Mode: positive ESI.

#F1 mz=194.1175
• (77.040, 3)
• (84.961, 4)
• (105.046, 3)
• (105.069, 4) "C8H9+"
• (107.049, 89) "C7H7O+"
• (107.961, 11)
• (108.052, 11)
• (135.044, 100) "C8H7O2+"
• (136.050, 10)
• (194.116, 5) "C11H16NO2+ (precursor)"
Which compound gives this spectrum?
Best ion formula, uncertain: C11H16NO2+. The call may need more than this one scan. tR 0.2 min.
Structure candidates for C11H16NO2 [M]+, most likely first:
  0.10 (4-carboxyphenyl)methyl-trimethylazanium, C[N+](C)(C)Cc1ccc(C(=O)O)cc1
  0.90 none of these

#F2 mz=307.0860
• (108.045, 24) "C6H6NO+"
• (120.044, 43) "C7H6NO+ (piece *c1ccc(NC=O)cc1)"
• (123.080, 62) "C8H11O+"
• (124.088, 100) "C6H10N3+ (piece *Nc1nc(C)cc(C)n1)"
• (136.040, 22) "C7H6NO2+"
• (148.049, 24)
• (184.006, 45) "C7H6NO3S+ (piece *S(=O)(=O)c1ccc(NC=O)cc1)"
• (204.044, 36) "C6H10N3O3S+"
• (241.108, 53) "C13H13N4O+"
• (307.086, 54) "C13H15N4O3S+ (precursor)"
Identity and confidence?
Likely Cc1cc(C)nc(NS(=O)(=O)c2ccc(NC=O)cc2)n1 (C13H14N4O3S, [M+H]+). Class: Benzene and substituted derivatives. tR 2.8 min.
Structure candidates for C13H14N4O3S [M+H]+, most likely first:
  0.72 Cc1cc(C)nc(NS(=O)(=O)c2ccc(NC=O)cc2)n1
  0.28 none of these

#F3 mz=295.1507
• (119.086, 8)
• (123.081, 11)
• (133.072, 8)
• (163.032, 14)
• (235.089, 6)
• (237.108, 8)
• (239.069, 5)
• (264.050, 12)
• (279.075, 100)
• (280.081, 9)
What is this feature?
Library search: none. No formula scored well. Fragments with one fitting formula: 123.081 C8H11O+, 119.086 C9H11+. tR 4.9 min.

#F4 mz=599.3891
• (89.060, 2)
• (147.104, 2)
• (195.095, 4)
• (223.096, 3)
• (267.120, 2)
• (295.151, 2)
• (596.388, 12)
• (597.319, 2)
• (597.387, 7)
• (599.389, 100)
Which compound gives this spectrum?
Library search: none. No formula scored well. Fragments with one fitting formula: 89.060 C4H9O2+. Commonly read as 89.060 (polyethylene glycol unit), though other structures fit. tR 7.0 min.

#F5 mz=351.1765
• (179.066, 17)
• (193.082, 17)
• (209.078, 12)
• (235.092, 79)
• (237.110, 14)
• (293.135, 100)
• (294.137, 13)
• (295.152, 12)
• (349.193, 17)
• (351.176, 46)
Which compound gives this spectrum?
Best ion formula, uncertain: C17H28NaO6+. May be an in-source fragment. tR 10.8 min.

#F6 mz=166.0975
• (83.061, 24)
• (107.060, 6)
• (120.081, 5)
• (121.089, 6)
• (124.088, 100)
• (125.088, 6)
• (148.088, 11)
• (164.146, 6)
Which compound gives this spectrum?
Likely formula C8H11N3O ([M+H]+, ion C8H12N3O+). tR 12.1 min.

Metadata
Sample origin: Ceratotherium simum simum
MS platform: maXis
Preparation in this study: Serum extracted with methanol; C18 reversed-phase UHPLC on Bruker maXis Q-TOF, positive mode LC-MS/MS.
Material: serum
Treatment: undigested
Extract: methanol
Title: SD Zoo - Rhino serum - 2020
Tags: Rhino, serum metabolome
